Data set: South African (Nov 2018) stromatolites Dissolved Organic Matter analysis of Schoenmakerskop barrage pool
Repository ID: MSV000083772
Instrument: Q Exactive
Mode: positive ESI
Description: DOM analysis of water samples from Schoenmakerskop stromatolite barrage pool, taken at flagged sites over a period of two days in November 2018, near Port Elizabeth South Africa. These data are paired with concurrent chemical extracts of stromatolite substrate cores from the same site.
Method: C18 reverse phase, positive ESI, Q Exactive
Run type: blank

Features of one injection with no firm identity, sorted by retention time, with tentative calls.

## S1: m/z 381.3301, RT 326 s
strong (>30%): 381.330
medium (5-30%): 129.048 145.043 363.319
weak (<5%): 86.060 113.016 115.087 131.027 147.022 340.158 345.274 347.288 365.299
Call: Losses from the precursor: H2O to 363.319. By mass alone: 115.087 C5H11N2O+, 86.060 C4H8NO+.

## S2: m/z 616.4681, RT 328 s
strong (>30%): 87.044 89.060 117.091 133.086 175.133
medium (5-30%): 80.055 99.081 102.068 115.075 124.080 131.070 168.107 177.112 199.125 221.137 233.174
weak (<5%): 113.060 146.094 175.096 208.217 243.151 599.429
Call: By mass alone: 131.070 C6H11O3+, 117.091 C6H13O2+, 99.081 C6H11O+, 89.060 C4H9O2+, 87.044 C4H7O2+.

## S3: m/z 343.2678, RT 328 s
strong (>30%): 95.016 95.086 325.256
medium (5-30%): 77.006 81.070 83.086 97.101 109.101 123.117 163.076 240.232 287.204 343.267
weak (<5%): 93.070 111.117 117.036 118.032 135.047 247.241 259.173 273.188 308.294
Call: Ion C20H39O2S+, likely [M+H]+ of C20H38O2S; structure open. (p = 0.75).
Possible structures for C20H38O2S [M+H]+ (probability): 0.18 CCCCCC=CCC=CCCCCCCCCS(=O)CCO (in silico); 0.82 not listed
Peaks: 343.267: C20H39O2S+ (precursor); 325.256: C20H37OS+ loss of H2O; 287.204: C16H31O2S+ loss of C4H8; 247.241: C18H31+ loss of C2H8O2S; 123.117: C9H15+; 109.101: C8H13+; 97.101: C7H13+; 95.086: C7H11+; 95.016: C2H7O2S+; 83.086: C6H11+; 81.070: C6H9+; 77.006: C2H5OS+

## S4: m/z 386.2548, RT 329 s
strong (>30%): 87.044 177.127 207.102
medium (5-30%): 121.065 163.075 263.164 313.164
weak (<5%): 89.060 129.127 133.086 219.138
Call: [M+NH4]+ of C20H32O6, probably Cc1cc(CCC(=O)OCCOCCOCCO)cc(C(C)(C)C)c1O. (p = 0.80).
Possible structures for C20H32O6 [M+NH4]+ (probability): 0.80 Cc1cc(CCC(=O)OCCOCCOCCO)cc(C(C)(C)C)c1O; 0.20 not listed
Peaks: 313.164: C16H25O6+ (piece *c1cc(CCC(=O)OCCOCCOCCO)cc(C)c1O); 207.102: C12H15O3+ loss of C8H21NO3; 177.127: C12H17O+ (piece *Cc1cc(C)c(O)c(C(C)(C)C)c1); 163.075: C10H11O2+; 121.065: C8H9O+; 87.044: C4H7O2+

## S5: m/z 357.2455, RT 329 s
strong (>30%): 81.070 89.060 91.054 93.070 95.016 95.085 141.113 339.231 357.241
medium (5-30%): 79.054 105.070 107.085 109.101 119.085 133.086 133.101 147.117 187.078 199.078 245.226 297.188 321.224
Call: Losses from the precursor: 2 H2O to 321.224. By mass alone: 147.117 C11H15+, 141.113 C6H13N4+, 119.085 C9H11+, 109.101 C8H13+, 107.085 C8H11+, 105.070 C8H9+, 95.085 C7H11+, 93.070 C7H9+, 91.054 C7H7+, 89.060 C4H9O2+, 81.070 C6H9+, 79.054 C6H7+.

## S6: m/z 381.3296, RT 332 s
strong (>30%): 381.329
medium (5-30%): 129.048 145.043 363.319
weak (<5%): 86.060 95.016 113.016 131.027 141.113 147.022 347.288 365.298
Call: Losses from the precursor: H2O to 363.319. By mass alone: 141.113 C6H13N4+, 86.060 C4H8NO+.

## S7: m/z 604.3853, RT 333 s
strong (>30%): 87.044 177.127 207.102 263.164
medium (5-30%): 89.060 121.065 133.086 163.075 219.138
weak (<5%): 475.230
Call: [M+NH4]+ of C34H50O8, probably Cc1cc(CCC(=O)OCCOCCOCCOC(=O)CCc2cc(C)c(O)c(C(C)(C)C)c2)cc(C(C)(C)C)c1O. (p = 0.84).
Possible structures for C34H50O8 [M+NH4]+ (probability): 0.84 Cc1cc(CCC(=O)OCCOCCOCCOC(=O)CCc2cc(C)c(O)c(C(C)(C)C)c2)cc(C(C)(C)C)c1O; 0.16 not listed
Peaks: 263.164: C16H23O3+ (piece *CCOC(=O)CCc1cc(C)c(O)c(C(C)(C)C)c1); 219.138: C14H19O2+ (piece *C(=O)CCc1cc(C)c(O)c(C(C)(C)C)c1); 207.102: C12H15O3+; 177.127: C12H17O+ (piece *Cc1cc(C)c(O)c(C(C)(C)C)c1); 163.075: C10H11O2+; 121.065: C8H9O+; 87.044: C4H7O2+

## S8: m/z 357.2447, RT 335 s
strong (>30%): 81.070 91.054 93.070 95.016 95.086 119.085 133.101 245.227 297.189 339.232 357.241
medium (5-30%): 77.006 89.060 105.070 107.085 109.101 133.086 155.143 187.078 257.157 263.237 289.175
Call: Tentative composition C23H33O3+. This scan alone may not settle the call. (p = 0.88).
Possible structures (probability): 0.12 beta-Anhydroepidigitoxigenin, CC12CCC3C(CCC4CC(O)CCC43C)C1=CCC2C1=CC(=O)OC1 as [M+H]+; 0.05 Digitoxigenin, CC12CCC(O)CC1CCC1C2CCC2(C)C(C3=CC(=O)OC3)CCC12O as [M+H-H2O]+; 0.04 CC12CCCCC1CCC1C2CCC2(C=O)C(C3=CC(=O)OC3)CCC12 as [M+H]+; 0.04 CC12CCCCC1CCC1C2CC2OCC23C(C2=CC(=O)OC2)CCC13 as [M+H]+; 0.03 CC12CCC(O)CC1CCC1C2CCC2(C)C(C3=CCOC3=O)CCC12O as [M+H-H2O]+; 0.72 not listed
Peaks: 357.241: C23H33O3+ (precursor); 339.232: C23H31O2+ loss of H2O; 245.227: C18H29+ loss of C5H4O3; 155.143: C10H19O+; 119.085: C9H11+; 109.101: C8H13+; 107.085: C8H11+; 105.070: C8H9+; 95.086: C7H11+; 93.070: C7H9+; 91.054: C7H7+; 81.070: C6H9+

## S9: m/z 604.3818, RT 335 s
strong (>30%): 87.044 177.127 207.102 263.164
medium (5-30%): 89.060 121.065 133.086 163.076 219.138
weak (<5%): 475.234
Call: [M+NH4]+ of C34H50O8, probably Cc1cc(CCC(=O)OCCOCCOCCOC(=O)CCc2cc(C)c(O)c(C(C)(C)C)c2)cc(C(C)(C)C)c1O. (p = 0.84).
Possible structures for C34H50O8 [M+NH4]+ (probability): 0.84 Cc1cc(CCC(=O)OCCOCCOCCOC(=O)CCc2cc(C)c(O)c(C(C)(C)C)c2)cc(C(C)(C)C)c1O; 0.16 not listed
Peaks: 263.164: C16H23O3+ (piece *CCOC(=O)CCc1cc(C)c(O)c(C(C)(C)C)c1); 219.138: C14H19O2+ (piece *C(=O)CCc1cc(C)c(O)c(C(C)(C)C)c1); 207.102: C12H15O3+; 177.127: C12H17O+ (piece *Cc1cc(C)c(O)c(C(C)(C)C)c1); 163.076: C10H11O2+; 121.065: C8H9O+; 87.044: C4H7O2+

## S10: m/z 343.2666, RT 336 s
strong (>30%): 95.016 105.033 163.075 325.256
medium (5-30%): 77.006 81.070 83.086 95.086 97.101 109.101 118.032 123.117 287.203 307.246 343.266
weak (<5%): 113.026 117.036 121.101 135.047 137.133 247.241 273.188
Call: Tentative composition C20H39O2S+. This scan alone may not settle the call. (p = 0.72).
Peaks: 343.266: C20H39O2S+ (precursor); 325.256: C20H37OS+ loss of H2O; 307.246: C20H35S+ loss of 2 H2O; 287.203: C16H31O2S+ loss of C4H8; 273.188: C15H29O2S+ loss of C5H10; 247.241: C18H31+ loss of C2H8O2S; 123.117: C9H15+; 117.036: C5H9OS+; 109.101: C8H13+; 97.101: C7H13+; 95.086: C7H11+; 95.016: C2H7O2S+; 83.086: C6H11+; 81.070: C6H9+; 77.006: C2H5OS+

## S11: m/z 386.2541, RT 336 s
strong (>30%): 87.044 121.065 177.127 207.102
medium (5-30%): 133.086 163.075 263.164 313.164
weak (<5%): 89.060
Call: [M+NH4]+ of C20H32O6, probably Cc1cc(CCC(=O)OCCOCCOCCO)cc(C(C)(C)C)c1O. Class: Benzene and substituted derivatives. (p = 0.80).
Possible structures for C20H32O6 [M+NH4]+ (probability): 0.80 Cc1cc(CCC(=O)OCCOCCOCCO)cc(C(C)(C)C)c1O; 0.20 not listed
Peaks: 313.164: C16H25O6+ (piece *c1cc(CCC(=O)OCCOCCOCCO)cc(C)c1O); 207.102: C12H15O3+ loss of C8H21NO3; 177.127: C12H17O+ (piece *Cc1cc(C)c(O)c(C(C)(C)C)c1); 163.075: C10H11O2+; 121.065: C8H9O+; 89.060: C4H9O2+ (piece *CCOCCO); 87.044: C4H7O2+

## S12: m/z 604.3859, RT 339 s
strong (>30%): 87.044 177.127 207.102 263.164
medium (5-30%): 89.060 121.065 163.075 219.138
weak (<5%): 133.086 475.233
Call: [M+NH4]+ of C34H50O8, probably Cc1cc(CCC(=O)OCCOCCOCCOC(=O)CCc2cc(C)c(O)c(C(C)(C)C)c2)cc(C(C)(C)C)c1O. Class: Benzene and substituted derivatives. (p = 0.84).
Possible structures for C34H50O8 [M+NH4]+ (probability): 0.84 Cc1cc(CCC(=O)OCCOCCOCCOC(=O)CCc2cc(C)c(O)c(C(C)(C)C)c2)cc(C(C)(C)C)c1O; 0.16 not listed
Peaks: 263.164: C16H23O3+ (piece *CCOC(=O)CCc1cc(C)c(O)c(C(C)(C)C)c1); 219.138: C14H19O2+ (piece *C(=O)CCc1cc(C)c(O)c(C(C)(C)C)c1); 207.102: C12H15O3+; 177.127: C12H17O+ (piece *Cc1cc(C)c(O)c(C(C)(C)C)c1); 163.075: C10H11O2+; 121.065: C8H9O+; 87.044: C4H7O2+

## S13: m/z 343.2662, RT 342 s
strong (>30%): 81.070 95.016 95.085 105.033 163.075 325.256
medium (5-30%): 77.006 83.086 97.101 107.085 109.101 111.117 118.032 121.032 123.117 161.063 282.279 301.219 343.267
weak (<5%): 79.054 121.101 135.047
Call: Tentative composition C20H39O2S+. This scan alone may not settle the call. (p = 0.69).
Possible structures for C20H38O2S [M+H]+ (probability): 0.11 CCCCCC=CCC=CCCCCCCCCS(=O)CCO (in silico); 0.89 not listed
Peaks: 343.267: C20H39O2S+ (precursor); 325.256: C20H37OS+ loss of H2O; 301.219: C17H33O2S+ loss of C3H6; 161.063: C7H13O2S+ loss of C13H26; 135.047: C5H11O2S+; 123.117: C9H15+; 121.101: C9H13+; 121.032: C4H9O2S+; 111.117: C8H15+; 109.101: C8H13+; 107.085: C8H11+; 97.101: C7H13+; 95.085: C7H11+; 95.016: C2H7O2S+; 83.086: C6H11+; 81.070: C6H9+; 79.054: C6H7+; 77.006: C2H5OS+

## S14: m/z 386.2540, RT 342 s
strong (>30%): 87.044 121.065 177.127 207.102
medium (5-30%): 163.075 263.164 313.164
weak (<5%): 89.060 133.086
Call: [M+NH4]+ of C20H32O6, probably Cc1cc(CCC(=O)OCCOCCOCCO)cc(C(C)(C)C)c1O. Class: Benzene and substituted derivatives. (p = 0.80).
Possible structures for C20H32O6 [M+NH4]+ (probability): 0.80 Cc1cc(CCC(=O)OCCOCCOCCO)cc(C(C)(C)C)c1O; 0.20 not listed
Peaks: 313.164: C16H25O6+ (piece *c1cc(CCC(=O)OCCOCCOCCO)cc(C)c1O); 207.102: C12H15O3+ loss of C8H21NO3; 177.127: C12H17O+ (piece *Cc1cc(C)c(O)c(C(C)(C)C)c1); 163.075: C10H11O2+; 121.065: C8H9O+; 89.060: C4H9O2+ (piece *CCOCCO); 87.044: C4H7O2+

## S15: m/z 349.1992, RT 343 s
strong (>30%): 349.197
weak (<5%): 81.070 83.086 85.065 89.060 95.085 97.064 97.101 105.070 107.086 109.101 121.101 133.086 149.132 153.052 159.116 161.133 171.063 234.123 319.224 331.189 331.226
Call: Tentative composition C18H30NaO5+. (p = 0.57).
Peaks: 349.197: C18H30NaO5+ (precursor); 331.189: C18H28NaO4+ loss of H2O; 171.063: C6H12NaO4+ loss of C12H18O; 161.133: C12H17+ loss of C6H13NaO5; 159.116: C12H15+ loss of C6H15NaO5; 153.052: C6H10NaO3+ loss of C12H20O2; 149.132: C11H17+; 121.101: C9H13+; 109.101: C8H13+; 107.086: C8H11+; 105.070: C8H9+; 97.101: C7H13+; 97.064: C6H9O+; 95.085: C7H11+; 85.065: C5H9O+; 83.086: C6H11+; 81.070: C6H9+
